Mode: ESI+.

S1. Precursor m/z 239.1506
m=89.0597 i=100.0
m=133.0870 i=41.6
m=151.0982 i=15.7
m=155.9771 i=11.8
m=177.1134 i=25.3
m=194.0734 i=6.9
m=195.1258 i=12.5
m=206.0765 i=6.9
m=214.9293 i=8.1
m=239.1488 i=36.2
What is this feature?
Tentatively pentaethylene glycol, OCCOCCOCCOCCOCCO or a related isomer (C10H22O6, [M+H]+). This scan alone may not settle the call. Observed at 0.5 min.
Peak formulas, by exact mass: 239.1488 = C10H23O6+ precursor; 177.1134 = C8H17O4+ (loss of C2H6O2); 133.0870 = C6H13O3+ (loss of C4H10O3); 89.0597 = C4H9O2+ (loss of C6H14O4)
Structure candidates for C10H22O6 [M+H]+, most likely first: pentaethylene glycol, OCCOCCOCCOCCOCCO (35%); not listed (65%)

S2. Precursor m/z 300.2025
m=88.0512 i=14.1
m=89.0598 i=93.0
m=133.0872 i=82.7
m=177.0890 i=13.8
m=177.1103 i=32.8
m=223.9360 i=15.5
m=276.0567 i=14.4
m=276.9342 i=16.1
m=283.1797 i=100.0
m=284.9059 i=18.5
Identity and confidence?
Tentative composition C12H30NO7+. Another ion of the same compound would help confirm this. Observed at 0.7 min.

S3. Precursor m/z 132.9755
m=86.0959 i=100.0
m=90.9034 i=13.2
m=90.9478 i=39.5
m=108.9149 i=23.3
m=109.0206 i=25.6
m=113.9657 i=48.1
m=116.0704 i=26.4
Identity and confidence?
No formula scored well. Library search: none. Observed at 0.9 min.

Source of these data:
Source: Homo sapiens
MS platform: maXis
Extract: 90% ethanol
Method: RP C18 LC-MS/MS positive, maXis qTOF
Material: feces (swab extract)
Study: AMG 500 antibiotics 09222016
Tags: Fecal, American Gut, antibiotic
